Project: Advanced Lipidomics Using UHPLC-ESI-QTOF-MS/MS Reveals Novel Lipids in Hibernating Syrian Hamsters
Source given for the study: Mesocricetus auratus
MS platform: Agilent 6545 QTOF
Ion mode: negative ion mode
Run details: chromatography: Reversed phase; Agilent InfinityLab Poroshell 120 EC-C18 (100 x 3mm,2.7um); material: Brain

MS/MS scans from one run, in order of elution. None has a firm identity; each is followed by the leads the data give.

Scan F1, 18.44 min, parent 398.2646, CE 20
m/z 59.014 Th, 74 <C2H3O2-> | 121.059 Th, 4 | 135.919 Th, 3 | 141.052 Th, 10 <C2H9N2O5-> | 182.966 Th, 8 | 191.129 Th, 4 | 204.906 Th, 4 | 233.040 Th, 3 | 241.831 Th, 3 | 260.986 Th, 7 | 329.898 Th, 9 | 337.969 Th, 4 | 338.244 Th, 100 <C18H32N3O3- (loss of C2H4O2)> | 339.239 Th, 5.
ID: Best ion formula, uncertain: C20H36N3O5-. A better scan would help confirm this.

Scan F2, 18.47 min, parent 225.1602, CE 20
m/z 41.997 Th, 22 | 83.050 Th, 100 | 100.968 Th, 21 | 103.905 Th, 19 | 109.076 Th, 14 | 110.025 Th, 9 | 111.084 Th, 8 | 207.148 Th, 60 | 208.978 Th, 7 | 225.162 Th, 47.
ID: Best ion formula, uncertain: C12H21N2O2-.

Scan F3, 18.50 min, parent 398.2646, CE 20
m/z 59.014 Th, 75 <C2H3O2-> | 83.050 Th, 3 | 140.099 Th, 4 | 141.016 Th, 12 | 229.189 Th, 6 | 281.831 Th, 3 | 296.024 Th, 10 | 319.932 Th, 4 | 320.231 Th, 8 | 338.245 Th, 100 <C18H32N3O3- (loss of C2H4O2)> | 338.403 Th, 3 | 339.164 Th, 4 | 339.244 Th, 7 | 352.332 Th, 4.
ID: Best ion formula, uncertain: C20H36N3O5-. A better scan would help confirm this.

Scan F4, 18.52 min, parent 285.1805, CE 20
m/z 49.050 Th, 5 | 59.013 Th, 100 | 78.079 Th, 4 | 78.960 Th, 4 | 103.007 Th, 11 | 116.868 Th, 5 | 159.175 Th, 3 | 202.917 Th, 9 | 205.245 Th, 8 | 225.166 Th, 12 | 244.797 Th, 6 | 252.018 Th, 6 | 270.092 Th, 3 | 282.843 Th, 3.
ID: Tentative formulas, best first: C14H25N2O4-, score 0.11. Low-mass fragments fit 59.013 C2H3O2-.

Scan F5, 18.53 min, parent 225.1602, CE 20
m/z 41.998 Th, 15 <CNO-> | 48.026 Th, 4 | 61.989 Th, 8 | 83.050 Th, 100 <C5H7O-> | 85.066 Th, 16 <C5H9O-> | 100.967 Th, 24 | 125.976 Th, 5 | 137.027 Th, 6 | 206.936 Th, 9 | 207.146 Th, 9 | 225.161 Th, 65 <precursor>.
ID: The ion is C12H21N2O2-. A better scan would help confirm this.

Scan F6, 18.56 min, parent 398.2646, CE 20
m/z 41.998 Th, 9 <CNO-> | 59.014 Th, 90 <C2H3O2-> | 117.941 Th, 5 | 122.967 Th, 10 | 177.951 Th, 8 | 194.942 Th, 6 | 246.933 Th, 6 | 270.223 Th, 4 | 273.236 Th, 7 | 312.020 Th, 3 | 338.243 Th, 100 <C18H32N3O3- (loss of C2H4O2)> | 338.371 Th, 2 | 339.254 Th, 3 | 340.265 Th, 7.
ID: Best ion formula, uncertain: C20H36N3O5-.

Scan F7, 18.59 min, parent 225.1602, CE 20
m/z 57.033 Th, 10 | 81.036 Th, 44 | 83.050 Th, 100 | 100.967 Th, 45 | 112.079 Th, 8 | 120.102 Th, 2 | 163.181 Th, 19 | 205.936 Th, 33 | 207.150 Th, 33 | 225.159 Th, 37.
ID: The ion is C12H21N2O2-. A better scan would help confirm this.

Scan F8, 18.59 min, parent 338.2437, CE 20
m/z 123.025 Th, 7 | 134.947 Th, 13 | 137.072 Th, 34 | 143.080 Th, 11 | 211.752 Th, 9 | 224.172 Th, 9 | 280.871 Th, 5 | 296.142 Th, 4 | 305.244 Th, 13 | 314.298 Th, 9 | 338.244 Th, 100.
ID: Best ion formula, uncertain: C18H32N3O3-. This ion alone may not settle the call.

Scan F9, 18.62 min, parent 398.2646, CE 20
m/z 59.013 Th, 64 <C2H3O2-> | 111.004 Th, 5 | 113.019 Th, 7 | 116.091 Th, 3 | 168.042 Th, 4 | 225.160 Th, 3 | 230.986 Th, 7 | 304.922 Th, 5 | 338.243 Th, 100 <C18H32N3O3- (loss of C2H4O2)> | 338.671 Th, 3 | 338.979 Th, 4 | 339.254 Th, 3 | 365.804 Th, 3 | 391.049 Th, 3.
ID: Best ion formula, uncertain: C20H36N3O5-. A better scan would help confirm this.

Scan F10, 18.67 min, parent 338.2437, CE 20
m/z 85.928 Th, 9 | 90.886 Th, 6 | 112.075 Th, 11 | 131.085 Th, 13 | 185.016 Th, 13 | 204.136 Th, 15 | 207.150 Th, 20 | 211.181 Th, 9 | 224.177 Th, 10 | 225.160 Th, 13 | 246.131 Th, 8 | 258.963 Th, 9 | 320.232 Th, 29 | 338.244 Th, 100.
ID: Best ion formula, uncertain: C18H32N3O3-.

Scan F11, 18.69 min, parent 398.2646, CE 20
m/z 41.999 Th, 5 <CNO-> | 59.014 Th, 60 <C2H3O2-> | 170.067 Th, 5 | 273.989 Th, 9 | 320.225 Th, 7 | 338.245 Th, 100 <C18H32N3O3- (loss of C2H4O2)> | 339.248 Th, 5 | 339.703 Th, 2.
ID: Best ion formula, uncertain: C20H36N3O5-. A better scan would help confirm this.

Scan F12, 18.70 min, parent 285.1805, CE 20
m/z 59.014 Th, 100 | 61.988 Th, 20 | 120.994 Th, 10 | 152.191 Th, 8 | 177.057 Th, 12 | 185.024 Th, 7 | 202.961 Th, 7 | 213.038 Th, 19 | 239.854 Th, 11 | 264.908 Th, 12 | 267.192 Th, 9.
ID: Tentative formulas, best first: C14H25N2O4-, score 0.27. Low-mass fragments fit 59.014 C2H3O2-.

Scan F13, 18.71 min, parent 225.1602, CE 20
m/z 41.998 Th, 19 <CNO-> | 83.051 Th, 100 <C5H7O-> | 100.971 Th, 6 | 108.047 Th, 11 | 125.072 Th, 9 <C6H9N2O-> | 160.969 Th, 13 | 204.941 Th, 19 | 207.151 Th, 10 <C12H19N2O- (loss of H2O)> | 208.900 Th, 2 | 218.172 Th, 6.
ID: Likely formula C12H22N2O2 ([M-H]-, ion C12H21N2O2-).
Ranked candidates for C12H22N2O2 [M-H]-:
  1,8-diazacyclotetradecane-2,7-dione, O=C1CCCCC(=O)NCCCCCCN1, p=0.35
  N'-hex-5-enylhexanediamide, C=CCCCCNC(=O)CCCCC(N)=O, p=0.16
  other, p=0.49

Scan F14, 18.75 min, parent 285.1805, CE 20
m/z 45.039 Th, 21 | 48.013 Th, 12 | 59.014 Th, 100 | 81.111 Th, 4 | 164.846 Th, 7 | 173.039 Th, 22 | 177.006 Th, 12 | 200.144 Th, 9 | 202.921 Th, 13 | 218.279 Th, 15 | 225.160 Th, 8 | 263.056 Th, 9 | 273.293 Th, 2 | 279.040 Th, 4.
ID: Tentative formulas, best first: C14H25N2O4-, score 0.17. Low-mass fragments fit 59.014 C2H3O2-.

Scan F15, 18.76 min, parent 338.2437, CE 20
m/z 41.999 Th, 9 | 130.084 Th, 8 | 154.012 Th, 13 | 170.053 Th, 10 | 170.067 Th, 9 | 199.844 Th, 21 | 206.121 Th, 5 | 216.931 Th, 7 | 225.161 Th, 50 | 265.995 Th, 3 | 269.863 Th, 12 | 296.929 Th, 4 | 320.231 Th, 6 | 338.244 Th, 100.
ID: Best ion formula, uncertain: C18H32N3O3-.

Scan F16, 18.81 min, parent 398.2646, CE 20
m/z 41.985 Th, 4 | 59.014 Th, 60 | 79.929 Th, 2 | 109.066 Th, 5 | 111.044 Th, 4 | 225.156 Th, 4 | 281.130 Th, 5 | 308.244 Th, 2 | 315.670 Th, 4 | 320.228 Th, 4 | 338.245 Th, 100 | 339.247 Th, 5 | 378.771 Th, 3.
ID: Tentative formulas, best first: C20H36N3O5-, score 0.38. Precursor loses C2H4O2 to 338.245. Low-mass fragments fit 59.014 C2H3O2-.

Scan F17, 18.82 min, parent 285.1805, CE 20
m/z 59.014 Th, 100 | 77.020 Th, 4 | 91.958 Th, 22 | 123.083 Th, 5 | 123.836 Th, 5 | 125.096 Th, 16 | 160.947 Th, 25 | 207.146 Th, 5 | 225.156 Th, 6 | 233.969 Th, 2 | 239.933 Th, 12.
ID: Tentative formulas, best first: C14H25N2O4-, score 0.24. Low-mass fragments fit 59.014 C2H3O2-.

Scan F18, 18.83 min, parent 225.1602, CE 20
m/z 41.998 Th, 5 <CNO-> | 83.051 Th, 100 <C5H7O-> | 100.104 Th, 11 | 100.966 Th, 16 | 140.931 Th, 7 | 143.080 Th, 6 | 148.108 Th, 9 | 173.990 Th, 3 | 175.093 Th, 10 | 225.160 Th, 19 <precursor>.
ID: Best ion formula, uncertain: C12H21N2O2-.

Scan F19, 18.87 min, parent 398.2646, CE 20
m/z 59.014 Th, 42 <C2H3O2-> | 70.942 Th, 3 | 112.076 Th, 3 | 141.018 Th, 4 | 188.097 Th, 5 | 240.795 Th, 7 | 240.984 Th, 3 | 290.941 Th, 5 | 295.296 Th, 4 | 338.244 Th, 100 <C18H32N3O3- (loss of C2H4O2)> | 339.248 Th, 4 | 363.078 Th, 5 | 380.247 Th, 6 | 383.270 Th, 3.
ID: Best ion formula, uncertain: C20H36N3O5-. A better scan would help confirm this.

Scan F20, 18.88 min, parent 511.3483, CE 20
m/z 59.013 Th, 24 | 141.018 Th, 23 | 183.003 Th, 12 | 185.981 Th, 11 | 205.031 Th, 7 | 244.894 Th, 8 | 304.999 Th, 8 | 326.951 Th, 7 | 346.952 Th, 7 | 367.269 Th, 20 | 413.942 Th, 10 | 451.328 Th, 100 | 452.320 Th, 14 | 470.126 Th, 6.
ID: Precursor loses C2H4O2 to 451.328. Low-mass fragments fit 59.013 C2H3O2-.

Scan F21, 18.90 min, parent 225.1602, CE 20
m/z 42.001 Th, 14 | 50.003 Th, 4 <C3N-> | 62.054 Th, 3 | 83.050 Th, 100 <C5H7O-> | 118.943 Th, 4 | 118.966 Th, 20 | 166.124 Th, 7 <C10H16NO- (loss of C2H5NO)> | 168.119 Th, 7 | 204.945 Th, 16 | 207.150 Th, 12 <C12H19N2O- (loss of H2O)> | 217.889 Th, 16 | 225.158 Th, 22 <precursor>.
ID: Best ion formula, uncertain: C12H21N2O2-. A better scan would help confirm this.

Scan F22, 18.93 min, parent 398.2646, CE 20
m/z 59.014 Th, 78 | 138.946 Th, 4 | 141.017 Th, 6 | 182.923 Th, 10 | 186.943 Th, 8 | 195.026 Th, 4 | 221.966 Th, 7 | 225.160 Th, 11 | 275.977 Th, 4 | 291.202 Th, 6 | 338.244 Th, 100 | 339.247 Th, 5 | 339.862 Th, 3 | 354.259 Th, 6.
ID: Tentative formulas, best first: C20H36N3O5-, score 0.36. Precursor loses C2H4O2 to 338.244. Low-mass fragments fit 59.014 C2H3O2-.

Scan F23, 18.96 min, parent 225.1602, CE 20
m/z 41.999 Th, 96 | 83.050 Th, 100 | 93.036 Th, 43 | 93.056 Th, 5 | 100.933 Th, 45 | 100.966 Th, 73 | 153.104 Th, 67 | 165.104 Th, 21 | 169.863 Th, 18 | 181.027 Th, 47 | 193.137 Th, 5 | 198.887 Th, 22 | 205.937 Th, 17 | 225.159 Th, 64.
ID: Best ion formula, uncertain: C12H21N2O2-.

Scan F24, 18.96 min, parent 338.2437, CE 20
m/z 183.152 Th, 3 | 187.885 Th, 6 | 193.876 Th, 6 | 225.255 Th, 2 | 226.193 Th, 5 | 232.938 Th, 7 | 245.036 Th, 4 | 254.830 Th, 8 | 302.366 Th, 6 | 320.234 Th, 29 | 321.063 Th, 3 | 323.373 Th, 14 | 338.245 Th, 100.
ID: Best ion formula, uncertain: C18H32N3O3-.

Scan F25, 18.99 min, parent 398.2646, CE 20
m/z 46.026 Th, 3 | 46.042 Th, 3 | 59.014 Th, 62 <C2H3O2-> | 86.001 Th, 3 | 126.980 Th, 4 | 128.886 Th, 4 | 189.958 Th, 4 | 205.210 Th, 4 | 338.244 Th, 100 <C18H32N3O3- (loss of C2H4O2)> | 354.168 Th, 4.
ID: Best ion formula, uncertain: C20H36N3O5-.
